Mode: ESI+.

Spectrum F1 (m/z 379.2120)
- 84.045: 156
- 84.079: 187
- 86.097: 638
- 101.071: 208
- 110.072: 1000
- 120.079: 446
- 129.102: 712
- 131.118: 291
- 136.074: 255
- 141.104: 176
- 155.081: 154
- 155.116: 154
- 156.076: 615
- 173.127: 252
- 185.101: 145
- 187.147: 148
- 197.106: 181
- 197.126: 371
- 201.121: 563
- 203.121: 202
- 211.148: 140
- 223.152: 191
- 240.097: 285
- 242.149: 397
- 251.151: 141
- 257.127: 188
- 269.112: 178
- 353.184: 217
By mass alone: 101.071 C4H9N2O+, 86.097 C5H12N+, 84.045 C4H6NO+. Commonly read as 86.097 (leucine or isoleucine immonium), 84.045 (glutamate or glutamine fragment), though other structures fit. No formula scored well. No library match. Observed at 3.0 min.

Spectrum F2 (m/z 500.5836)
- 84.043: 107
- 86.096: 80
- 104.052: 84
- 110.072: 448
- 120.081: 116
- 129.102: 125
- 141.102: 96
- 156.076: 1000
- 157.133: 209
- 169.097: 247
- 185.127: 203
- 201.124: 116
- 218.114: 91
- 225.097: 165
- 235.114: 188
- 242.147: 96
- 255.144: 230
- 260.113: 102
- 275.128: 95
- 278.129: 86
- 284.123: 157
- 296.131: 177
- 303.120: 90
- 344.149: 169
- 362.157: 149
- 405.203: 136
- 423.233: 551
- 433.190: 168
By mass alone: 156.076 C6H10N3O2+, 120.081 C8H10N+, 86.096 C5H12N+. No formula scored well. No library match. Observed at 3.0 min.

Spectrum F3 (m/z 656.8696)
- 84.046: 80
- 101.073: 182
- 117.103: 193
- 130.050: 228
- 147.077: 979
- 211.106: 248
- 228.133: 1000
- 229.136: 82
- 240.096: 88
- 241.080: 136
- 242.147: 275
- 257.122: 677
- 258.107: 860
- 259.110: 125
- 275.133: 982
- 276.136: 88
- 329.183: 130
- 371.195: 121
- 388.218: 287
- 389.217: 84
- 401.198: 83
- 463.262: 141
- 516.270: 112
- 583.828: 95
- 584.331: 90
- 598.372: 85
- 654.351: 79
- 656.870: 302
By mass alone: 130.050 C5H8NO3+, 117.103 C5H13N2O+. No formula scored well. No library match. Observed at 3.0 min.

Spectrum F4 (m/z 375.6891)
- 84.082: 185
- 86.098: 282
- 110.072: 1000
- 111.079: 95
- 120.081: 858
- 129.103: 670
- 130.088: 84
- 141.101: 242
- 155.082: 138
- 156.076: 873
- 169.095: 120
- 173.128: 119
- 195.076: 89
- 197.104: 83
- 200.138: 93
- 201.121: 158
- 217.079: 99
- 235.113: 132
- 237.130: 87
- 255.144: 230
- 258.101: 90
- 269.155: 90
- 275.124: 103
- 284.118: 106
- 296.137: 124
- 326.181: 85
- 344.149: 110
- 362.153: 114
By mass alone: 129.103 C6H13N2O+, 120.081 C8H10N+. Commonly read as 120.081 (phenylalanine immonium), though other structures fit. No formula scored well. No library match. Observed at 3.0 min.

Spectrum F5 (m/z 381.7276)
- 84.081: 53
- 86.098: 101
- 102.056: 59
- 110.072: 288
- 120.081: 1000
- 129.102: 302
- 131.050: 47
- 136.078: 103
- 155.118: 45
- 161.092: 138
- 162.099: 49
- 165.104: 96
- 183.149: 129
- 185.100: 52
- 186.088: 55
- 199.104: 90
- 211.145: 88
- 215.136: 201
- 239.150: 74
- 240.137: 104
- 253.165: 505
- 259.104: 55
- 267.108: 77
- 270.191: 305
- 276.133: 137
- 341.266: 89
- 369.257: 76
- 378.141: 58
By mass alone: 161.092 C6H13N2O3+, 120.081 C8H10N+, 102.056 C4H8NO2+, 84.081 C5H10N+. Commonly read as 120.081 (phenylalanine immonium), though other structures fit. No formula scored well. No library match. Observed at 3.0 min.

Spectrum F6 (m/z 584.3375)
- 110.071: 329 (C5H8N3+)
- 120.081: 99 (C8H10N+)
- 129.104: 93
- 130.051: 121 (C5H8NO3+)
- 136.078: 80
- 147.077: 199 (C5H11N2O3+)
- 169.096: 158 (C6H11N5O+•)
- 183.149: 784 (C10H19N2O+)
- 197.130: 79
- 201.123: 898 (C9H17N2O3+)
- 211.143: 1000 (C9H17N5O+•)
- 212.103: 89 (C9H14N3O3+)
- 212.145: 98
- 217.128: 85
- 227.175: 93 (C12H23N2O2+)
- 228.133: 154 (C8H16N6O2+•)
- 235.112: 99 (C17H15O+)
- 244.093: 192
- 261.116: 487
- 278.123: 97
- 296.134: 248
- 324.227: 175
- 357.172: 120 (C10H25N6O8+)
- 374.195: 88
- 405.197: 151 (C16H29N4O8+)
- 433.190: 179 (C15H27N7O8+•)
- 438.268: 84 (C16H36N7O7+)
- 584.340: 191 (C26H46N7O8+ precursor)
Ion C26H46N7O8+, likely [M+H]+ of C26H45N7O8; structure open. This scan alone may not settle the call. Observed at 3.0 min.

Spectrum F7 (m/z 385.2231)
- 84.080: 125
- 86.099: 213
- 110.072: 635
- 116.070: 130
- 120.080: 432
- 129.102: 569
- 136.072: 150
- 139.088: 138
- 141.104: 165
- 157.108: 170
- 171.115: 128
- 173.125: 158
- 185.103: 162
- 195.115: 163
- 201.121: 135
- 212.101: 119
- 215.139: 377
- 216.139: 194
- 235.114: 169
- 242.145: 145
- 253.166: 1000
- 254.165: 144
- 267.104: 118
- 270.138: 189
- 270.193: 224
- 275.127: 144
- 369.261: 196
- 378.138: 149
By mass alone: 120.080 C8H10N+, 116.070 C5H10NO2+, 84.080 C5H10N+. Commonly read as 120.080 (phenylalanine immonium), though other structures fit. No formula scored well. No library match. Observed at 3.0 min.

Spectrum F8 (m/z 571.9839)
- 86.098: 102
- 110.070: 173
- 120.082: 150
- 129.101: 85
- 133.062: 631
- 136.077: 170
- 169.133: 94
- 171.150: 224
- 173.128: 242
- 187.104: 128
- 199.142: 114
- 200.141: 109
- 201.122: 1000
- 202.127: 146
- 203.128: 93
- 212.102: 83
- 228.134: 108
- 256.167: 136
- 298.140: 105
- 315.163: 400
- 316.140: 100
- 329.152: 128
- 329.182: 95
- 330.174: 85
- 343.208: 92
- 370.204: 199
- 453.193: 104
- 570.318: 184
By mass alone: 120.082 C8H10N+, 86.098 C5H12N+. No formula scored well. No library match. Observed at 3.1 min.

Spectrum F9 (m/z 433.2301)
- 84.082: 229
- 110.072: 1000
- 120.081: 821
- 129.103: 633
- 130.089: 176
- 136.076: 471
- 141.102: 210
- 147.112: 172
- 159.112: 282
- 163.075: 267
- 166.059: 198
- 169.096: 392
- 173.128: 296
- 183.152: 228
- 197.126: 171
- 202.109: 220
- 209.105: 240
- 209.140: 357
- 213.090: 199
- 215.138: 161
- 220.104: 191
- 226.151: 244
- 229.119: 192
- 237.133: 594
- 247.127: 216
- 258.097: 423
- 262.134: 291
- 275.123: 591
By mass alone: 136.076 C8H10NO+, 129.103 C6H13N2O+, 120.081 C8H10N+. Commonly read as 136.076 (tyrosine immonium), 120.081 (phenylalanine immonium), though other structures fit. No formula scored well. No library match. Observed at 3.1 min.

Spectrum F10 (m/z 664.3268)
- 101.070: 112 (C4H9N2O+)
- 129.101: 373
- 141.101: 203
- 167.088: 134
- 169.097: 409 (C8H13N2O2+)
- 173.129: 267 (C8H17N2O2+)
- 182.082: 207 (C9H12NO3+)
- 185.090: 209 (C6H11N5O2+•)
- 187.071: 129 (C7H11N2O4+)
- 187.106: 410
- 201.125: 428 (C9H17N2O3+)
- 211.102: 147
- 213.082: 123
- 228.131: 459 (C5H18N5O5+)
- 233.149: 363 (C10H21N2O4+)
- 235.108: 137 (C12H15N2O3+)
- 238.120: 286 (C11H16N3O3+)
- 253.119: 228
- 255.100: 132
- 256.125: 403 (C6H18N5O6+)
- 317.137: 118
- 332.161: 119
- 350.169: 1000 (C12H24N5O7+)
- 351.172: 242
- 367.195: 157
- 388.090: 120 (C16H14N5O7+)
- 437.197: 483
- 438.204: 203
Ion C30H46N7O10+, likely [M+H]+ of C30H45N7O10; structure open. This scan alone may not settle the call. Observed at 3.1 min.

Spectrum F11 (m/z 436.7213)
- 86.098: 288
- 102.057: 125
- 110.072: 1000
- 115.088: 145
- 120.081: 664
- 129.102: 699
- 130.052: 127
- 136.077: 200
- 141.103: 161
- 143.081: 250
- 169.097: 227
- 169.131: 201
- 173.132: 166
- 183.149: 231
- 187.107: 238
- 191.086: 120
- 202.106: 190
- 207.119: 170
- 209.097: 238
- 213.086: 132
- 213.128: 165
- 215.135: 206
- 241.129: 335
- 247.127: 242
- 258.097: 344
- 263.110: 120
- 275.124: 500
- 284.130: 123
By mass alone: 136.077 C8H10NO+, 120.081 C8H10N+, 115.088 C5H11N2O+. Commonly read as 136.077 (tyrosine immonium), 120.081 (phenylalanine immonium), though other structures fit. No formula scored well. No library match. Observed at 3.1 min.

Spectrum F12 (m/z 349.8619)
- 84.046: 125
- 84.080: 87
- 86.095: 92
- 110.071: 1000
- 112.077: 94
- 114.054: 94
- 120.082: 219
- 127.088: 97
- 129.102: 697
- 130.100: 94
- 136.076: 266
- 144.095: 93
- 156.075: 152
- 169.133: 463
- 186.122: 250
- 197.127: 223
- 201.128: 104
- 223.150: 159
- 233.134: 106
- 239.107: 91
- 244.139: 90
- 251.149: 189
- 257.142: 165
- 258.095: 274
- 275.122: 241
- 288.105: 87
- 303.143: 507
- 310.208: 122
By mass alone: 112.077 C6H10NO+, 110.071 C5H8N3+, 84.080 C5H10N+, 84.046 C4H6NO+. Commonly read as 110.071 (histidine immonium), though other structures fit. No formula scored well. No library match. Observed at 3.1 min.

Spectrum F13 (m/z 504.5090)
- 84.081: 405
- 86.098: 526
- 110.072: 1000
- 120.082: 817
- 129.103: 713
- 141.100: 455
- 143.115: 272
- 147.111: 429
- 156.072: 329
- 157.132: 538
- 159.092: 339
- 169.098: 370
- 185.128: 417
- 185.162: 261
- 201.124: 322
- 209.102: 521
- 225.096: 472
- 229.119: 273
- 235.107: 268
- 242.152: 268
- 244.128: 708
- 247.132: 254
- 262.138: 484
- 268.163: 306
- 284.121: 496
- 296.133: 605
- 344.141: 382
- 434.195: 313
By mass alone: 159.092 C10H11N2+, 129.103 C6H13N2O+, 120.082 C8H10N+, 86.098 C5H12N+, 84.081 C5H10N+. Commonly read as 159.092 (tryptophan immonium), 120.082 (phenylalanine immonium), 86.098 (leucine or isoleucine immonium), though other structures fit. No formula scored well. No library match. Observed at 3.2 min.

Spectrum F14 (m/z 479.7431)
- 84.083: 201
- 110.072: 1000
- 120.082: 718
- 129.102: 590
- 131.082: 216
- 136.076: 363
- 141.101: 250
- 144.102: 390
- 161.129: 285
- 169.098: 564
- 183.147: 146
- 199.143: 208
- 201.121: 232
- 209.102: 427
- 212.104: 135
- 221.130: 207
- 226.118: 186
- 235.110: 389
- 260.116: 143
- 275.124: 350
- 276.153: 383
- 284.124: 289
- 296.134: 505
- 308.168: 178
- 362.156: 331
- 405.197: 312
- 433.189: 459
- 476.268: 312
By mass alone: 136.076 C8H10NO+, 131.082 C5H11N2O2+, 120.082 C8H10N+. Commonly read as 136.076 (tyrosine immonium), 120.082 (phenylalanine immonium), though other structures fit. No formula scored well. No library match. Observed at 3.2 min.

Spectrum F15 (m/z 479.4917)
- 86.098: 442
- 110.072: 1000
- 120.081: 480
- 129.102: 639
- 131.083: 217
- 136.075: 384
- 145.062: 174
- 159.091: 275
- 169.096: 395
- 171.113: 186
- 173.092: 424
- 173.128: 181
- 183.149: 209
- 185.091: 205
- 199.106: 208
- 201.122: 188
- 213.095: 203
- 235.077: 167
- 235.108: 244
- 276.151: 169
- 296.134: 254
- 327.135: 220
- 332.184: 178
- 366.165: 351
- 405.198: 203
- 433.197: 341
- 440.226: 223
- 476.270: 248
By mass alone: 120.081 C8H10N+. Commonly read as 120.081 (phenylalanine immonium), though other structures fit. Candidate ion formulas, none certain: C31H63N2O+ 0.13. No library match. Observed at 3.2 min.

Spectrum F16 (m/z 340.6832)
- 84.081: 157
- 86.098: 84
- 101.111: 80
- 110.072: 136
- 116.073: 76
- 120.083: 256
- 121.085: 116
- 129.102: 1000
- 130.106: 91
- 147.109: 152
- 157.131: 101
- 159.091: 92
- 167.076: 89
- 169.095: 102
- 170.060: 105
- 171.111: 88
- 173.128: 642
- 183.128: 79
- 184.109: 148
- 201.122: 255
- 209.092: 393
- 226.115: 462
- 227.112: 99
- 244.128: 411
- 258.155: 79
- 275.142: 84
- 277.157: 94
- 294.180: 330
By mass alone: 86.098 C5H12N+, 84.081 C5H10N+. Commonly read as 84.081 (lysine or pipecolate immonium), though other structures fit. No formula scored well. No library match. Observed at 3.2 min.

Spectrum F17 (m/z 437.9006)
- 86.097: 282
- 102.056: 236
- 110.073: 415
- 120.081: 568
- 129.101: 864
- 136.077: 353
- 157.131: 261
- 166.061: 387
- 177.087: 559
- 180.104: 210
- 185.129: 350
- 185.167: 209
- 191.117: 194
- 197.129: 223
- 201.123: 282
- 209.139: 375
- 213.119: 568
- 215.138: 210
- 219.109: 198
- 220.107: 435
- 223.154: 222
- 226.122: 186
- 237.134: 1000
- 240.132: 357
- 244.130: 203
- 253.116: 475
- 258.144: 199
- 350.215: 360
By mass alone: 120.081 C8H10N+, 102.056 C4H8NO2+, 86.097 C5H12N+. Commonly read as 120.081 (phenylalanine immonium), 86.097 (leucine or isoleucine immonium), though other structures fit. No formula scored well. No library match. Observed at 3.2 min.

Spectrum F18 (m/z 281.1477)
- 91.055: 93 (C7H7+)
- 92.060: 37
- 98.099: 40
- 103.056: 228
- 106.073: 32
- 110.071: 58
- 117.057: 44
- 118.065: 67 (C8H8N+)
- 119.081: 40 (C4H11N2O2+)
- 120.080: 1000 (C8H10N+)
- 121.068: 65
- 121.086: 111
- 132.084: 30
- 135.081: 39
- 147.052: 34
- 147.092: 45 (C9H11N2+)
- 149.063: 29
- 156.075: 52
- 157.054: 31
- 167.000: 34
- 170.057: 38
- 171.085: 29
- 171.122: 36
- 177.051: 52
- 182.024: 30
- 202.111: 31
- 211.111: 32
- 256.171: 34
Ion C14H21N2O4+, likely [M+H]+ of C14H20N2O4; structure open. This scan alone may not settle the call. Observed at 3.2 min.

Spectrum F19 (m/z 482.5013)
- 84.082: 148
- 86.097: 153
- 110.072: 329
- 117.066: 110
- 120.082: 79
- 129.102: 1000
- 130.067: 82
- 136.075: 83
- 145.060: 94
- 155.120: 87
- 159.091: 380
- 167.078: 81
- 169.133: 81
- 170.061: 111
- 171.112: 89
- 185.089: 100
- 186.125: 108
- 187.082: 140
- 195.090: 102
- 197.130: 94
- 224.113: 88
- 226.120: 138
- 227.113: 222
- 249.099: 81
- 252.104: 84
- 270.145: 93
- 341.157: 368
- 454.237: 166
By mass alone: 145.060 C5H9N2O3+, 117.066 C4H9N2O2+, 86.097 C5H12N+, 84.082 C5H10N+. Commonly read as 86.097 (leucine or isoleucine immonium), though other structures fit. No formula scored well. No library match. Observed at 3.2 min.

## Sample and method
Organism or sample type: Mus musculus
Acquired on: maXis 4G
Study design: Mice were gavaged with vehicle or bile acids (glycocholic, taurocholic, a mix of novel phenylalanocholic, leucocholic and tyrosocholic acids, and PLT). Feces, blood and gut and liver tissues were sampled to follow bile acid metabolism and distribution.
Run details: treatment: glycocholic acid gavage; extract: methanol-water (7:3); material: stomach
Data set: Bile acids gavage experiment
Keywords: bile acids, mice
Accession: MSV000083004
